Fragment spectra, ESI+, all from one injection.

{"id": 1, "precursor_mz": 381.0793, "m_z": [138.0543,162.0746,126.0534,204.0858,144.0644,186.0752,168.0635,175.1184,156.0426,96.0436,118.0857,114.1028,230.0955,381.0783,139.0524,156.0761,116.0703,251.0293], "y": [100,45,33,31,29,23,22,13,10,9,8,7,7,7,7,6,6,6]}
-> Ion formula probably C15H18NaO10+. A better scan would help confirm this. Much of the strong signal is not assigned to this ion. tR 0.3 min.

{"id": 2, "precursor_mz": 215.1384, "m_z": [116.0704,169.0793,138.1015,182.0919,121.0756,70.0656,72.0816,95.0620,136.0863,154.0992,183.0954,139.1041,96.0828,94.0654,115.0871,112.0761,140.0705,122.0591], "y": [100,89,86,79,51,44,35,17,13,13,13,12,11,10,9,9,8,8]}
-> Likely Valylproline, CC(C)C(N)C(=O)N1CCCC1C(=O)O or a close isomer (C10H18N2O3, [M+H]+). Class: Carboxylic acids and derivatives. A better scan would help confirm this. tR 0.5 min.
Chance of each structure for C10H18N2O3 [M+H]+: Valylproline, CC(C)C(N)C(=O)N1CCCC1C(=O)O (0.71) | other (0.29)
Fragment ions: 70.0656 = C4H8N+ | 72.0816 = C4H10N+ | 94.0654 = C6H8N+ | 112.0761 = C6H10NO+ | 115.0871 = C5H11N2O+ | 116.0704 = C5H10NO2+ (C5H9NO lost) | 121.0756 = C7H9N2+ (C3H10O3 lost) | 122.0591 = C7H8NO+ (C3H11NO2 lost) | 140.0705 = C7H10NO2+ (C3H9NO lost)

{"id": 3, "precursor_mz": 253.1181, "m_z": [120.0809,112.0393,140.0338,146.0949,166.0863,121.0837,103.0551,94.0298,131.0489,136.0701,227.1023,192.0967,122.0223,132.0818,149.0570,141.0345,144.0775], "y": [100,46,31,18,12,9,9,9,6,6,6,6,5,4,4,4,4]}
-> Ion formula probably C12H17N2O4+. A better scan would help confirm this. tR 0.8 min.
Chance of each structure for C12H16N2O4 [M+H]+: Ser-phe, NC(CO)C(=O)NC(Cc1ccccc1)C(=O)O (0.22) | other (0.78)
Fragment ions: 94.0298 = C5H4NO+ | 103.0551 = C8H7+ | 112.0393 = C5H6NO2+ | 120.0809 = C8H10N+ | 122.0223 = C6H4NO2+ | 131.0489 = C9H7O+ | 140.0338 = C6H6NO3+ | 146.0949 = C10H12N+ | 166.0863 = C9H12NO2+ (C3H5NO2 lost) | 227.1023 = C10H15N2O4+ (C2H2 lost)

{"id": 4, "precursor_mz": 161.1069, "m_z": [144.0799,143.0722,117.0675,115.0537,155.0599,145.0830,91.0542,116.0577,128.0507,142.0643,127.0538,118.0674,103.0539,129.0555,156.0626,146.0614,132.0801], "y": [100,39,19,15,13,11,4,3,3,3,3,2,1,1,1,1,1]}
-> [M+H]+ of C10H12N2, probably Tryptamine, NCCc1c[nH]c2ccccc12. Class: Indoles and derivatives. tR 1.2 min.
Chance of each structure for C10H12N2 [M+H]+: Tryptamine, NCCc1c[nH]c2ccccc12 (0.83) | other (0.17)
Fragment ions: 91.0542 = C7H7+ (C3H6N2 lost) | 115.0537 = C9H7+ (CH6N2 lost) | 144.0799 = C10H10N+ (NH3 lost)

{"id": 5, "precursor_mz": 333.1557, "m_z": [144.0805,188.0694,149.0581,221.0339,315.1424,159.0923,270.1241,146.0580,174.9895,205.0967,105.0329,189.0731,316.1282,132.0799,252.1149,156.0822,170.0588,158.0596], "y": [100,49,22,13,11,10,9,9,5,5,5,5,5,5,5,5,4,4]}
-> Tentatively Glutaminyl-tryptophan, NC(=O)CCC(N)C(=O)NC(Cc1c[nH]c2ccccc12)C(=O)O or a related isomer (C16H20N4O4, [M+H]+). A better scan would help confirm this. tR 1.6 min.
Chance of each structure for C16H20N4O4 [M+H]+: Glutaminyl-tryptophan, NC(=O)CCC(N)C(=O)NC(Cc1c[nH]c2ccccc12)C(=O)O (0.51) | NC(=O)C(N)CCC(=O)NC(Cc1c[nH]c2ccccc12)C(=O)O (0.04) | other (0.45)
Fragment ions: 105.0329 = C7H5O+ | 132.0799 = C9H10N+ | 144.0805 = C10H10N+ | 149.0581 = C9H9O2+ | 159.0923 = C10H11N2+ | 170.0588 = C11H8NO+ | 188.0694 = C11H10NO2+ | 205.0967 = C11H13N2O2+ | 270.1241 = C15H16N3O2+ (CH5NO2 lost) | 315.1424 = C16H19N4O3+ (H2O lost) | 316.1282 = C16H18N3O4+ (NH3 lost)

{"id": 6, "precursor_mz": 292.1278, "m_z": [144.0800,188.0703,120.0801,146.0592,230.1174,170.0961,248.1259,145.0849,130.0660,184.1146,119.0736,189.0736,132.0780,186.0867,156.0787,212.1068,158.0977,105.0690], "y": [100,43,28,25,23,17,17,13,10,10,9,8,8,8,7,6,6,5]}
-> Composition C14H18N3O4+; not identified further. Class: Carboxylic acids and derivatives. A better scan would help confirm this. tR 1.6 min.
Chance of each structure for C14H17N3O4 [M+H]+: NC(CO)C(=O)NC(Cc1c[nH]c2ccccc12)C(=O)O (0.30) | Trp-Ser, NC(Cc1c[nH]c2ccccc12)C(=O)NC(CO)C(=O)O (0.03) | other (0.67)
Fragment ions: 105.0690 = C8H9+ | 120.0801 = C8H10N+ | 130.0660 = C9H8N+ | 144.0800 = C10H10N+ | 146.0592 = C9H8NO+ | 156.0787 = C11H10N+ | 170.0961 = C12H12N+ | 186.0867 = C7H12N3O3+ | 188.0703 = C11H10NO2+

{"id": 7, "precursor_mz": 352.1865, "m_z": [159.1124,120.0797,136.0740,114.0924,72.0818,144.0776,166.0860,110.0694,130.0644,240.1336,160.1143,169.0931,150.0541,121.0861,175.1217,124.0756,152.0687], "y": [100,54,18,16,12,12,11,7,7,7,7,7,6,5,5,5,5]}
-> Tentatively Ser-Val-Phe, CC(C)C(NC(=O)C(N)CO)C(=O)NC(Cc1ccccc1)C(=O)O or a related isomer (C17H25N3O5, [M+H]+). tR 3.3 min.
Chance of each structure for C17H25N3O5 [M+H]+: Ser-Val-Phe, CC(C)C(NC(=O)C(N)CO)C(=O)NC(Cc1ccccc1)C(=O)O (0.55) | other (0.45)
Fragment ions: 72.0818 = C4H10N+ | 110.0694 = C5H8N3+ | 114.0924 = C6H12NO+ | 120.0797 = C8H10N+ | 121.0861 = C5H13O3+ | 124.0756 = C7H10NO+ | 130.0644 = C9H8N+ | 136.0740 = C8H10NO+ | 150.0541 = C8H8NO2+ | 152.0687 = C8H10NO2+ | 159.1124 = C7H15N2O2+ | 166.0860 = C9H12NO2+ | 175.1217 = C11H15N2+ | 240.1336 = C11H18N3O3+

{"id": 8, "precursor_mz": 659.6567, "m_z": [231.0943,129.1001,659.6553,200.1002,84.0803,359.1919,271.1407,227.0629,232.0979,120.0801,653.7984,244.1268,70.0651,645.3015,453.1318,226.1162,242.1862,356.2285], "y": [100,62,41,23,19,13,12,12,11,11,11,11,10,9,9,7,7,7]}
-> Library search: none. Formula: undetermined. Low-mass fragments fit 84.0803 C5H10N+, 70.0651 C4H8N+. Commonly read as 84.0803 (lysine or pipecolate immonium), though other structures fit. tR 3.4 min.

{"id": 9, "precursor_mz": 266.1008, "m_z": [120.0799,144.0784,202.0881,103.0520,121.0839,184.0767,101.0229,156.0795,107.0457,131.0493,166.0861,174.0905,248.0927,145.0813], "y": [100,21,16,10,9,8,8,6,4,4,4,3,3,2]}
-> Tentatively N-succinyl-phenylalanine, O=C(O)CCC(=O)NC(Cc1ccccc1)C(=O)O (C13H15NO5, [M+H]+). Class: Carboxylic acids and derivatives. tR 3.5 min.
Chance of each structure for C13H15NO5 [M+H]+: N-succinyl-phenylalanine, O=C(O)CCC(=O)NC(Cc1ccccc1)C(=O)O (0.69) | other (0.31)
Fragment ions: 101.0229 = C4H5O3+ | 120.0799 = C8H10N+ | 156.0795 = C11H10N+ | 184.0767 = C12H10NO+ (CH6O4 lost)

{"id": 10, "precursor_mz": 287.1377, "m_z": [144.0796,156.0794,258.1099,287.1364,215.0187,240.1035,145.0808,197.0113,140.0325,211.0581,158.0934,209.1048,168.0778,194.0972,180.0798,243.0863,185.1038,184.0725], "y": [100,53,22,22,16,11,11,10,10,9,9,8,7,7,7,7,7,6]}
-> Ion C16H19N2O3+, likely [M+H]+ of C16H18N2O3; structure open. tR 3.6 min.
Chance of each structure for C16H18N2O3 [M+H]+: CCOC(=O)C1(C)c2[nH]c3ccccc3c2CCN1C=O (0.05) | O=C(O)CCCC(=O)N1CCc2[nH]c3ccccc3c2C1 (0.05) | other (0.90)
Fragment ions: 140.0325 = C6H6NO3+ | 144.0796 = C10H10N+ | 156.0794 = C11H10N+ | 180.0798 = C13H10N+ | 194.0972 = C14H12N+ (C2H7NO3 lost) | 209.1048 = C14H13N2+ (C2H6O3 lost) | 258.1099 = C15H16NO3+ (CH3N lost) | 287.1364 = C16H19N2O3+ (precursor)

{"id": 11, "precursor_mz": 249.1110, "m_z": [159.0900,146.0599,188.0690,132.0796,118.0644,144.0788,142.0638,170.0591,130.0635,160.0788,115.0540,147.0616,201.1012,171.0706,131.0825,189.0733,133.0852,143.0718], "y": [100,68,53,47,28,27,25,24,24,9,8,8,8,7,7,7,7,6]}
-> Composition C14H17O4+; not identified further. A better scan would help confirm this. Much of the strong signal is not assigned to this ion. tR 3.6 min.

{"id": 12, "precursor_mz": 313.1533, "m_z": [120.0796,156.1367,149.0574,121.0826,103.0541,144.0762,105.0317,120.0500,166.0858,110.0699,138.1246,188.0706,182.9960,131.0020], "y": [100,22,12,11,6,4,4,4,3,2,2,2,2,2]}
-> Tentatively Phe-Phe, NC(Cc1ccccc1)C(=O)NC(Cc1ccccc1)C(=O)O or a related isomer (C18H20N2O3, [M+H]+). Class: Carboxylic acids and derivatives. tR 3.7 min.
Chance of each structure for C18H20N2O3 [M+H]+: Phe-Phe, NC(Cc1ccccc1)C(=O)NC(Cc1ccccc1)C(=O)O (0.63) | NC(Cc1ccccc1)C(=O)NCCOC(=O)c1ccccc1 (in silico) (0.04) | other (0.33)
Fragment ions: 103.0541 = C8H7+ | 120.0796 = C8H10N+

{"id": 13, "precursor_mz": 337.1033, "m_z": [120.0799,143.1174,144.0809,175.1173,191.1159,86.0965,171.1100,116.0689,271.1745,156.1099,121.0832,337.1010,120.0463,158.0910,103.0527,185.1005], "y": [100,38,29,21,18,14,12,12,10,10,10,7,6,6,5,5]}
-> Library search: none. Formula: undetermined. Low-mass fragments fit 144.0809 C10H10N+, 116.0689 C5H10NO2+, 86.0965 C5H12N+. tR 3.9 min.

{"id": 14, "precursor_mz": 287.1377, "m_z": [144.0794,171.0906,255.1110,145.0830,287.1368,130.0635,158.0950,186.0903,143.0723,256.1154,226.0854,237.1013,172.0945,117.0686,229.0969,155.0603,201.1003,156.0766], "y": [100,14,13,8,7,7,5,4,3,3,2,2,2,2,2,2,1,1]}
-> Ion C16H19N2O3+, likely [M+H]+ of C16H18N2O3; structure open. tR 4.2 min.
Fragment ions: 130.0635 = C9H8N+ | 144.0794 = C10H10N+ | 158.0950 = C11H12N+ | 171.0906 = C11H11N2+ | 186.0903 = C12H12NO+ | 255.1110 = C15H15N2O2+ (CH4O lost) | 287.1368 = C16H19N2O3+ (precursor)

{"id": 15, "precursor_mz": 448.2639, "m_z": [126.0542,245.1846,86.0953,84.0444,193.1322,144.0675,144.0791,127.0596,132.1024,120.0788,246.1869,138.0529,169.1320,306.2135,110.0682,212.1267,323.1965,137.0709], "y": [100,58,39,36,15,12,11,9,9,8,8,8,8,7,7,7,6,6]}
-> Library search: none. Candidate ion formulas, none certain: C20H38N3O8+ 0.15. Mass differences fit C8H13NO5 to 245.1846. Low-mass fragments fit 86.0953 C5H12N+, 84.0444 C4H6NO+. Commonly read as 86.0953 (leucine or isoleucine immonium), 84.0444 (glutamate or glutamine fragment), though other structures fit. tR 4.2 min.

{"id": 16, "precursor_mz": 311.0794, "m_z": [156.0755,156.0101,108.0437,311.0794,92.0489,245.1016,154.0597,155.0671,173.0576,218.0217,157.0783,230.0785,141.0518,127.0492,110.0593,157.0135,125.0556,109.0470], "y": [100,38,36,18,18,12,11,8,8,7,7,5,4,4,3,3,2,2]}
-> [M+H]+ of C12H14N4O4S, probably Sulfadimethoxine, COc1cc(NS(=O)(=O)c2ccc(N)cc2)nc(OC)n1. Class: Benzene and substituted derivatives. tR 4.4 min.
Chance of each structure for C12H14N4O4S [M+H]+: Sulfadimethoxine, COc1cc(NS(=O)(=O)c2ccc(N)cc2)nc(OC)n1 (0.79) | sulphamoprine, COc1cc(OC)nc(NS(=O)(=O)c2ccc(N)cc2)n1 (0.09) | Sulfadoxine, COc1ncnc(NS(=O)(=O)c2ccc(N)cc2)c1OC (0.05) | other (0.07)
Fragment ions: 92.0489 = C6H6N+ (*c1ccc(N)cc1) | 108.0437 = C6H6NO+ | 154.0597 = C6H8N3O2+ (*Nc1cc(OC)nc(OC)n1) | 156.0101 = C6H6NO2S+ (*S(=O)(=O)c1ccc(N)cc1) | 156.0755 = C6H10N3O2+ (*Nc1cc(OC)nc(OC)n1) | 218.0217 = C6H8N3O4S+ (*S(=O)(=O)Nc1cc(OC)nc(OC)n1) | 245.1016 = C12H13N4O2+ (H2O2S lost) | 311.0794 = C12H15N4O4S+ (precursor)

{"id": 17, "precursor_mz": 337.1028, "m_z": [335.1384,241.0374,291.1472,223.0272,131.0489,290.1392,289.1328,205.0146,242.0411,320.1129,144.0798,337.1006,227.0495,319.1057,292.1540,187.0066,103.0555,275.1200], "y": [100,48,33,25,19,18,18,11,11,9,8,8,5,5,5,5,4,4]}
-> Ion formula probably C18H18NaO5+. A better scan would help confirm this. Much of the strong signal is not assigned to this ion. tR 4.5 min.

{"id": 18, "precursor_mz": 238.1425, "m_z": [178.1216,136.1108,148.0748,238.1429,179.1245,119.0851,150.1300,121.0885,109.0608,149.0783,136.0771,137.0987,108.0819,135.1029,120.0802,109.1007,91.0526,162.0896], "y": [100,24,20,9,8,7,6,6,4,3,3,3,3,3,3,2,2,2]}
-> Ion C13H20NO3+, likely [M+H]+ of C13H19NO3; structure open. tR 5.4 min.
Fragment ions: 119.0851 = C9H11+ | 136.1108 = C9H14N+ | 148.0748 = C9H10NO+ (C4H10O2 lost) | 178.1216 = C11H16NO+ (C2H4O2 lost) | 238.1429 = C13H20NO3+ (precursor)

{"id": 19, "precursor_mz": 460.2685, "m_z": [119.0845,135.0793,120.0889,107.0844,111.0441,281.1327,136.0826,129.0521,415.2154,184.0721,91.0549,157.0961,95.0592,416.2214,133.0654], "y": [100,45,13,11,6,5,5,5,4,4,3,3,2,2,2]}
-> Ion formula probably C26H38NO6+. A better scan would help confirm this. tR 6.3 min.
Fragment ions: 107.0844 = C8H11+ | 111.0441 = C6H7O2+ | 119.0845 = C9H11+ | 135.0793 = C9H11O+

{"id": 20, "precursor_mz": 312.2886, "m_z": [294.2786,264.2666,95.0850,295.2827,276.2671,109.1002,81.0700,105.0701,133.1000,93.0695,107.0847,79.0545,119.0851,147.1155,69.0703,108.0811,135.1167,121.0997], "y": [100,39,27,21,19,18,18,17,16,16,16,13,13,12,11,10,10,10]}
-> Tentatively the lipid SPB 19:2;O2 (C19H37NO2, [M+H]+). tR 6.6 min.
Fragment ions: 69.0703 = C5H9+ | 79.0545 = C6H7+ | 81.0700 = C6H9+ | 93.0695 = C7H9+ | 95.0850 = C7H11+ | 105.0701 = C8H9+ | 107.0847 = C8H11+ | 108.0811 = C7H10N+ | 109.1002 = C8H13+ | 119.0851 = C9H11+ | 121.0997 = C9H13+ | 133.1000 = C10H13+ | 135.1167 = C10H15+ | 147.1155 = C11H15+ | 264.2666 = C18H34N+ (CH4O2 lost) | 276.2671 = C19H34N+ (2 H2O lost) | 294.2786 = C19H36NO+ (H2O lost)

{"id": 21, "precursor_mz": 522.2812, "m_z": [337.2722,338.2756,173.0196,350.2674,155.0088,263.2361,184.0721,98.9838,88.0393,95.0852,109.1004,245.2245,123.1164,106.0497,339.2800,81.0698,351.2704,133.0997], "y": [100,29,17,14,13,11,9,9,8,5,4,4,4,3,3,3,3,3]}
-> Likely the lipid LPS 18:2 (C24H44NO9P, [M+H]+). tR 6.7 min.
Fragment ions: 88.0393 = C3H6NO2+ | 95.0852 = C7H11+ | 98.9838 = H4O4P+ | 109.1004 = C8H13+ | 155.0088 = C3H8O5P+ | 173.0196 = C3H10O6P+ | 184.0721 = C5H15NO4P+ | 245.2245 = C18H29+ | 263.2361 = C18H31O+ | 337.2722 = C21H37O3+ | 350.2674 = C21H36NO3+

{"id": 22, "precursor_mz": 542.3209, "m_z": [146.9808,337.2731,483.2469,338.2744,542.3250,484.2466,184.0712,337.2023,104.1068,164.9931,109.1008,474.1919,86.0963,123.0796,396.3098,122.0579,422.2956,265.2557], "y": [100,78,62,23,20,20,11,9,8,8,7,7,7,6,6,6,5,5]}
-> Ion C26H50NNaO7P+, likely [M+Na]+ of C26H50NO7P; structure open. tR 6.7 min.
Fragment ions: 86.0963 = C5H12N+ | 104.1068 = C5H14NO+ | 109.1008 = C8H13+ | 122.0579 = C5H9NNaO+ | 123.0796 = C8H11O+ | 146.9808 = C2H5NaO4P+ | 483.2469 = C23H41NaO7P+ (C3H9N lost) | 542.3250 = C26H50NNaO7P+ (precursor)

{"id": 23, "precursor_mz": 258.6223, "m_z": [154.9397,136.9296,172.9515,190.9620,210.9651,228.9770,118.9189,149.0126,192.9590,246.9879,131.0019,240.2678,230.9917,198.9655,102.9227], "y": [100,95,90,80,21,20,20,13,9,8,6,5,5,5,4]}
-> Likely inorganic or metal-containing ion. tR 6.8 min.

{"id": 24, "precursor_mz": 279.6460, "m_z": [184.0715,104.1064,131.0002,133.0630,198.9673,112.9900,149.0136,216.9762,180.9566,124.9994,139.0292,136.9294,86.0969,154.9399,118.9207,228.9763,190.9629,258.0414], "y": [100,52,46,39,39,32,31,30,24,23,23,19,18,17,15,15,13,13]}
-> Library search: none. Formula: undetermined. tR 6.8 min.

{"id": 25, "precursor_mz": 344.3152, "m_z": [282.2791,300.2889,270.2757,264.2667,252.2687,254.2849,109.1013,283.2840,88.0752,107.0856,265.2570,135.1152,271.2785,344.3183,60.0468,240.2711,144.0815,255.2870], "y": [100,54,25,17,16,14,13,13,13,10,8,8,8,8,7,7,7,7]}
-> Ion C20H42NO3+, likely [M+H]+ of C20H41NO3; structure open. tR 7.0 min.
Fragment ions: 88.0752 = C4H10NO+ | 107.0856 = C8H11+ | 109.1013 = C8H13+ | 135.1152 = C10H15+ | 252.2687 = C17H34N+ (C3H8O3 lost) | 254.2849 = C17H36N+ (C3H6O3 lost) | 264.2667 = C18H34N+ (C2H8O3 lost) | 270.2757 = C17H36NO+ (C3H6O2 lost) | 282.2791 = C18H36NO+ (C2H6O2 lost) | 300.2889 = C18H38NO2+ (C2H4O lost) | 344.3183 = C20H42NO3+ (precursor)

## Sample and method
Source given for the study: food metagenome
MS platform: maXis
Sample: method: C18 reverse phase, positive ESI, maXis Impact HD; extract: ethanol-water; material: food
Project: GFOP - Food - Plate1-26;28
MassIVE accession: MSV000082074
